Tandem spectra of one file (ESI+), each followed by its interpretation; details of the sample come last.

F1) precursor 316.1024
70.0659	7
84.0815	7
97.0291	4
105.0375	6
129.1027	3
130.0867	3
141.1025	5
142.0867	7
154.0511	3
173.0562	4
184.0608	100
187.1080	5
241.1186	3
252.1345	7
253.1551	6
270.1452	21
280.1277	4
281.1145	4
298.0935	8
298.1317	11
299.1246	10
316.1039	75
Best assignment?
C13H18NO8+; most likely C13H17NO8 as [M+H]+. No structure assigned. This scan alone may not settle the call. It comes off at 104 s.
Peak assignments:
  70.0659 C4H8N+
  84.0815 C5H10N+
  97.0291 C5H5O2+
  142.0867 C7H12NO2+
  184.0608 C8H10NO4+
  298.0935 C13H16NO7+ loss of H2O
  316.1039 C13H18NO8+ precursor

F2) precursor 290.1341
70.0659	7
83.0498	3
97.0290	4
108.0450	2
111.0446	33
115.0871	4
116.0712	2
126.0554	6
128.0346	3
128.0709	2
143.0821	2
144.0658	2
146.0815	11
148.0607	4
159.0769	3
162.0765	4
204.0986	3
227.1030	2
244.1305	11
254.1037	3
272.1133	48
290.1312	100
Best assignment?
Neutral losses: CH2O2 to 244.1305. Low-mass fragments fit 159.0769 C6H11N2O3+, 146.0815 C6H12NO3+, 128.0709 C6H10NO2+, 128.0346 C5H6NO3+, 126.0554 C6H8NO2+, 116.0712 C5H10NO2+, 115.0871 C5H11N2O+, 111.0446 C6H7O2+, 97.0290 C5H5O2+, 83.0498 C5H7O+, 70.0659 C4H8N+. It comes off at 104 s.

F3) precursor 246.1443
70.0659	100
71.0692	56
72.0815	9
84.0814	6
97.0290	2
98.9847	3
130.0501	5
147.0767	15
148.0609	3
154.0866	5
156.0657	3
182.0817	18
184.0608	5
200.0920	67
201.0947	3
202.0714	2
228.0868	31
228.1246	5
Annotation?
Ion formula probably C10H20N3O4+. It comes off at 104 s.
Peak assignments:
  70.0659 C4H8N+
  72.0815 C4H10N+
  84.0814 C5H10N+
  130.0501 C5H8NO3+
  147.0767 C5H11N2O3+ loss of C5H9NO
  154.0866 C8H12NO2+ loss of C2H8N2O2
  182.0817 C9H12NO3+ loss of CH8N2O
  200.0920 C9H14NO4+ loss of CH6N2

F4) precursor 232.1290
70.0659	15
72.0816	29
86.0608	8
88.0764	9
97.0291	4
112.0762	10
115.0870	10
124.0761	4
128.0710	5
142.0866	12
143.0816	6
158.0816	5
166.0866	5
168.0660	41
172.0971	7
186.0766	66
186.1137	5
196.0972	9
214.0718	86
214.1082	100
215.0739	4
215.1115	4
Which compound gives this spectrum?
C9H18N3O4+; most likely C9H17N3O4 as [M+H]+. No structure assigned. It comes off at 104 s.

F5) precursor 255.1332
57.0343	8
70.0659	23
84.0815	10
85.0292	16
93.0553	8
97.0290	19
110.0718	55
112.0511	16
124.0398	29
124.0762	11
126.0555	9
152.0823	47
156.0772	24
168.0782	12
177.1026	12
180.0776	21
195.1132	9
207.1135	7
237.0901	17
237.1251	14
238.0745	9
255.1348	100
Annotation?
Ion formula probably C12H19N2O4+. This scan alone may not settle the call. It comes off at 104 s.
Peak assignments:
  57.0343 C3H5O+
  70.0659 C4H8N+
  84.0815 C5H10N+
  85.0292 C4H5O2+
  93.0553 C3H9O3+
  97.0290 C5H5O2+
  124.0398 C6H6NO2+
  124.0762 C7H10NO+
  126.0555 C6H8NO2+
  168.0782 C9H12O3+•
  177.1026 C10H13N2O+ loss of C2H6O3
  195.1132 C10H15N2O2+ loss of C2H4O2
  207.1135 C11H15N2O2+ loss of CH4O2
  237.1251 C12H17N2O3+ loss of H2O
  255.1348 C12H19N2O4+ precursor

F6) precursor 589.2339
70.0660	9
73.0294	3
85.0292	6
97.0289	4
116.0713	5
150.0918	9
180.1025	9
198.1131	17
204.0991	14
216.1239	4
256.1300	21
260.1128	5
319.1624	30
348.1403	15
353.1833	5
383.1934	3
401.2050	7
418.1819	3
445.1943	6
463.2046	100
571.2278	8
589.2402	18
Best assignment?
Low-mass fragments fit 150.0918 C9H12NO+, 85.0292 C4H5O2+, 70.0660 C4H8N+. It comes off at 103 s.

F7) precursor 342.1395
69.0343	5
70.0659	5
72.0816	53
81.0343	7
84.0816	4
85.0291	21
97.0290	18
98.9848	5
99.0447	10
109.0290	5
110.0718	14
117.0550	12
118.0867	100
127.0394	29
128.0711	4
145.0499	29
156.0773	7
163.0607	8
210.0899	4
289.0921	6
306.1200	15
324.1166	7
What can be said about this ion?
C12H24NO10+; most likely C12H23NO10 as [M+H]+. No structure assigned. Likely class: Carboxylic acids and derivatives. It comes off at 104 s.
Peak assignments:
  69.0343 C4H5O+
  70.0659 C4H8N+
  72.0816 C4H10N+
  81.0343 C5H5O+
  84.0816 C5H10N+
  85.0291 C4H5O2+
  97.0290 C5H5O2+
  99.0447 C5H7O2+
  109.0290 C6H5O2+
  117.0550 C5H9O3+
  118.0867 C5H12NO2+
  127.0394 C6H7O3+
  145.0499 C6H9O4+
  163.0607 C6H11O5+
  289.0921 C12H17O8+ loss of 2 H2O + NH3
  306.1200 C12H20NO8+ loss of 2 H2O

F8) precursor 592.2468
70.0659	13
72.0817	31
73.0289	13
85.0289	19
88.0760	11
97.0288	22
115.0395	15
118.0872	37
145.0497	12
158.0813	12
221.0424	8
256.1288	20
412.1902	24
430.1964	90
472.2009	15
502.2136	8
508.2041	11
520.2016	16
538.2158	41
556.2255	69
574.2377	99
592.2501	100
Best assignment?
Neutral losses: C6H10O5 to 430.1964. Low-mass fragments fit 118.0872 C5H12NO2+, 115.0395 C5H7O3+, 97.0288 C5H5O2+, 88.0760 C4H10NO+, 85.0289 C4H5O2+, 73.0289 C3H5O2+, 72.0817 C4H10N+, 70.0659 C4H8N+. It comes off at 103 s.

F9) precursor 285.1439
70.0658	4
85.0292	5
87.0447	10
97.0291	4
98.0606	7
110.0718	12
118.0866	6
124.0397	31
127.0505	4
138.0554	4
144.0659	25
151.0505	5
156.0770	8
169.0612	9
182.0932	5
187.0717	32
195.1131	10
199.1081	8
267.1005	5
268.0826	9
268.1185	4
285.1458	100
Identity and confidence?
Neutral losses: NH3 to 268.1185. Formula candidates: C13H21N2O5+, score 0.79. The first would be C13H20N2O5 as [M+H]+. Under C13H21N2O5+: fragments: 268.1185 C13H18NO5+, 199.1081 C9H15N2O3+, 195.1131 C10H15N2O2+, 187.0717 C7H11N2O4+, 169.0612 C7H9N2O3+, 151.0505 C7H7N2O2+, 144.0659 C6H10NO3+, 138.0554 C7H8NO2+, 127.0505 C5H7N2O2+, 124.0397 C6H6NO2+, 118.0866 C5H12NO2+, 98.0606 C5H8NO+, 97.0291 C5H5O2+, 87.0447 C4H7O2+, 85.0292 C4H5O2+, 70.0658 C4H8N+. It comes off at 104 s.

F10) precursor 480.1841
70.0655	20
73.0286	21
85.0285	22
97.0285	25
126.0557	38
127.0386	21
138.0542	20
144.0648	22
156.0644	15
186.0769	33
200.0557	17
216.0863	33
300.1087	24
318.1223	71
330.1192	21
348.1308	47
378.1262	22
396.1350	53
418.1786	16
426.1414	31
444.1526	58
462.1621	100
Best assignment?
Ion formula probably C18H30N3O12+. This scan alone may not settle the call. It comes off at 103 s.

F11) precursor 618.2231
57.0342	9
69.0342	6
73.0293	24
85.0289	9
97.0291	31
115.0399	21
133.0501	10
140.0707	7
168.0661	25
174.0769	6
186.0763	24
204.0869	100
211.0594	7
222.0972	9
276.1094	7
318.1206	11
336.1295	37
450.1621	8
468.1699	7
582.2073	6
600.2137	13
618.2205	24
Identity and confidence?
C23H40NO18+; most likely C23H39NO18 as [M+H]+. No structure assigned. Likely class: Organooxygen compounds. It comes off at 104 s.
Peak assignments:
  57.0342 C3H5O+
  69.0342 C4H5O+
  73.0293 C3H5O2+
  85.0289 C4H5O2+
  97.0291 C5H5O2+
  115.0399 C5H7O3+
  133.0501 C5H9O4+
  140.0707 C7H10NO2+
  168.0661 C8H10NO3+
  174.0769 C7H12NO4+
  186.0763 C8H12NO4+
  204.0869 C8H14NO5+
  276.1094 C11H18NO7+
  318.1206 C13H20NO8+
  336.1295 C13H22NO9+
  450.1621 C18H28NO12+
  582.2073 C23H36NO16+ loss of 2 H2O
  618.2205 C23H40NO18+ precursor

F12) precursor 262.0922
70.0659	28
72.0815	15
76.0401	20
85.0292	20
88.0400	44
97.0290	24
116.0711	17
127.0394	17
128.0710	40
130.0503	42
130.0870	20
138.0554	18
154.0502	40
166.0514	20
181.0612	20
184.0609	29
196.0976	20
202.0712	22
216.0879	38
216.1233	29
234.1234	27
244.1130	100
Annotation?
Ion formula probably C10H16NO7+. It comes off at 104 s.
Peak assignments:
  70.0659 C4H8N+
  72.0815 C4H10N+
  76.0401 C2H6NO2+
  85.0292 C4H5O2+
  88.0400 C3H6NO2+
  97.0290 C5H5O2+
  116.0711 C5H10NO2+
  127.0394 C6H7O3+
  128.0710 C6H10NO2+
  130.0503 C5H8NO3+
  130.0870 C6H12NO2+
  138.0554 C7H8NO2+
  154.0502 C7H8NO3+
  166.0514 C8H8NO3+ loss of C2H8O4
  184.0609 C8H10NO4+ loss of C2H6O3
  202.0712 C8H12NO5+ loss of C2H4O2
  216.0879 C9H14NO5+ loss of CH2O2

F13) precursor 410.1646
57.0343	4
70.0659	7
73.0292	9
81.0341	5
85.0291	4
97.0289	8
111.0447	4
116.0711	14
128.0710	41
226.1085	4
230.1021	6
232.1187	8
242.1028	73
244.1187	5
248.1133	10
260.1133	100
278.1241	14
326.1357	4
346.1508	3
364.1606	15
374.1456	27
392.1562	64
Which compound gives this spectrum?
C16H28NO11+; most likely C16H27NO11 as [M+H]+. No structure assigned. It comes off at 104 s.
Peak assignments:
  57.0343 C3H5O+
  70.0659 C4H8N+
  73.0292 C3H5O2+
  81.0341 C5H5O+
  97.0289 C5H5O2+
  111.0447 C6H7O2+
  116.0711 C5H10NO2+
  128.0710 C6H10NO2+
  226.1085 C11H16NO4+
  232.1187 C10H18NO5+
  242.1028 C11H16NO5+
  244.1187 C11H18NO5+
  248.1133 C10H18NO6+
  260.1133 C11H18NO6+
  278.1241 C11H20NO7+
  364.1606 C15H26NO9+ loss of CH2O2
  374.1456 C16H24NO9+ loss of 2 H2O
  392.1562 C16H26NO10+ loss of H2O

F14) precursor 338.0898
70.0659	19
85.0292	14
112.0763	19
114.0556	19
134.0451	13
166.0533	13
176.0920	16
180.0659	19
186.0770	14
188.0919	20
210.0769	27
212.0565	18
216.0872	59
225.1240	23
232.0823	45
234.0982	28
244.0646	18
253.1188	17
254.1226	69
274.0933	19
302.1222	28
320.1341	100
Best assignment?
Low-mass fragments fit 114.0556 C5H8NO2+, 112.0763 C6H10NO+, 85.0292 C4H5O2+, 70.0659 C4H8N+. It comes off at 103 s.

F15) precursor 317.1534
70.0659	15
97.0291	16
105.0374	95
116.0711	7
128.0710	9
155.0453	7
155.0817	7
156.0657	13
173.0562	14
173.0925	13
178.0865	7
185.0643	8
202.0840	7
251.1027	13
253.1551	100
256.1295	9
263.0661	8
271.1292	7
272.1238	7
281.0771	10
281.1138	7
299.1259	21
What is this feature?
Low-mass fragments fit 173.0925 C7H13N2O3+, 173.0562 C6H9N2O4+, 155.0453 C6H7N2O3+, 128.0710 C6H10NO2+, 116.0711 C5H10NO2+, 97.0291 C5H5O2+, 70.0659 C4H8N+. Formula candidates: C14H25N2O4S+, score 0.10. It comes off at 103 s.

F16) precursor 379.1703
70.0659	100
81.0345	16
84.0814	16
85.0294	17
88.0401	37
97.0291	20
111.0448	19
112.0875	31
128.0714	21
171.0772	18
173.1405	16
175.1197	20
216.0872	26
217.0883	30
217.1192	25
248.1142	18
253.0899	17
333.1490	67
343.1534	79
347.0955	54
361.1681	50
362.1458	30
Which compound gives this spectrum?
Neutral losses: NH3 to 362.1458, C6H10O5 to 217.1192. Low-mass fragments fit 173.1405 C7H17N4O+, 171.0772 C7H11N2O3+, 128.0714 C6H10NO2+, 112.0875 C5H10N3+, 111.0448 C6H7O2+, 97.0291 C5H5O2+, 88.0401 C3H6NO2+, 84.0814 C5H10N+, 70.0659 C4H8N+. It comes off at 103 s.

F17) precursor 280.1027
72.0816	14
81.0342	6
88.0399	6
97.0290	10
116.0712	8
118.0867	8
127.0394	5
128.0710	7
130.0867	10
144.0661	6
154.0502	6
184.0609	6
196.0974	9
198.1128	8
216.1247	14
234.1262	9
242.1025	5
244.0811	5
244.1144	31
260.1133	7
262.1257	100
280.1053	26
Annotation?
Ion formula probably C10H18NO8+. Another ion of the same compound would help confirm this. Much of the strong signal is not assigned to this ion. It comes off at 105 s.

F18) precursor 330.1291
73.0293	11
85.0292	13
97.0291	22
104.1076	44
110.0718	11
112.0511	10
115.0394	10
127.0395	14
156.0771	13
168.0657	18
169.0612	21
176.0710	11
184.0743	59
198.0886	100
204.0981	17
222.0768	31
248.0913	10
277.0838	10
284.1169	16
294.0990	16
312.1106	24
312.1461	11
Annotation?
Neutral losses: C5H8O4 to 198.0886. Formula candidates: C13H20N3O7+, score 0.66. The first would be C13H19N3O7 as [M+H]+. Under C13H20N3O7+: main product ions: 277.0838 C13H13N2O5+, 222.0768 C11H12NO4+, 204.0981 C7H14N3O4+, 198.0886 C8H12N3O3+, 176.0710 C10H10NO2+, 169.0612 C7H9N2O3+, 168.0657 C8H10NO3+, 156.0771 C6H10N3O2+, 127.0395 C6H7O3+, 115.0394 C5H7O3+, 112.0511 C4H6N3O+, 110.0718 C5H8N3+, 104.1076 C5H14NO+, 97.0291 C5H5O2+, 85.0292 C4H5O2+, 73.0293 C3H5O2+. It comes off at 104 s.

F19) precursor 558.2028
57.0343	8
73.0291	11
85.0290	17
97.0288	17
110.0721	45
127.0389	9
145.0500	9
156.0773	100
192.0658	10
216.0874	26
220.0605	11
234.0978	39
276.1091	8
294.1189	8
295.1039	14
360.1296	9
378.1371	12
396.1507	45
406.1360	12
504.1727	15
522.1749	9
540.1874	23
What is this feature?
Neutral losses: 3 H2O to 504.1727, C6H10O5 to 396.1507, C12H20O10 to 234.0978. Low-mass fragments fit 156.0773 C6H10N3O2+, 110.0721 C5H8N3+, 97.0288 C5H5O2+, 85.0290 C4H5O2+, 73.0291 C3H5O2+, 57.0343 C3H5O+. It comes off at 104 s.

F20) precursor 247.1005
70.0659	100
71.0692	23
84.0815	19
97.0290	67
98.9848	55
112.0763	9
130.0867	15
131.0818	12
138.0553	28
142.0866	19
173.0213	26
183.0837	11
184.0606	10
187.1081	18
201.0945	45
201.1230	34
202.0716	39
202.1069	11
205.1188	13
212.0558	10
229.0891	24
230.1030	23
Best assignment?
Low-mass fragments fit 97.0290 C5H5O2+. It comes off at 105 s.

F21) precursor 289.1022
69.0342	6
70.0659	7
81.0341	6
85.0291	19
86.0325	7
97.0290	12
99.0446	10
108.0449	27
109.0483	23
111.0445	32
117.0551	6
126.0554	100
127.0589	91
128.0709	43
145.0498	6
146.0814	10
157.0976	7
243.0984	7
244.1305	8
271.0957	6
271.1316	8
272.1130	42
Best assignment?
Ion formula probably C11H17N2O7+. Another ion of the same compound would help confirm this. It comes off at 105 s.
Peak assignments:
  69.0342 C4H5O+
  70.0659 C4H8N+
  81.0341 C5H5O+
  85.0291 C4H5O2+
  97.0290 C5H5O2+
  99.0446 C5H7O2+
  108.0449 C6H6NO+
  111.0445 C6H7O2+
  117.0551 C5H9O3+
  126.0554 C6H8NO2+
  128.0709 C6H10NO2+
  145.0498 C6H9O4+
  146.0814 C6H12NO3+
  157.0976 C7H13N2O2+
  243.0984 C10H15N2O5+ loss of CH2O2

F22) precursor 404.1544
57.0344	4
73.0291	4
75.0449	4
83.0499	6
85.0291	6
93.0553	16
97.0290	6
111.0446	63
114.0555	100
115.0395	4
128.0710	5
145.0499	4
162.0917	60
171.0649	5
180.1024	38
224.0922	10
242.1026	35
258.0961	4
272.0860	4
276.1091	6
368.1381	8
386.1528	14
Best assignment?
Neutral losses: C6H10O5 to 242.1026, C6H12O6 to 224.0922. Formula candidates: C17H26NO10+, score 0.88. Under C17H26NO10+: fragments: 276.1091 C11H18NO7+, 242.1026 C11H16NO5+, 224.0922 C11H14NO4+, 180.1024 C10H14NO2+, 162.0917 C10H12NO+, 115.0395 C5H7O3+, 111.0446 C6H7O2+, 97.0290 C5H5O2+, 93.0553 C3H9O3+, 85.0291 C4H5O2+, 83.0499 C5H7O+, 73.0291 C3H5O2+. It comes off at 104 s.

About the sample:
Source given for the study: cereal vinegar sediment (food)
Acquired on: Q Exactive HF-X
Preparation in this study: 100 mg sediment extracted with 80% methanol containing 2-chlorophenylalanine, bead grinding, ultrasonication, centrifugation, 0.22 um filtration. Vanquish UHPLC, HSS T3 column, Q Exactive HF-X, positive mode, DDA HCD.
Material: cereal vinegar sediment
Method: positive mode, HSS T3, Q Exactive HF-X
Extract: 80% methanol
Study: LC-MS raw data for cereal vinegar sediments
Accession: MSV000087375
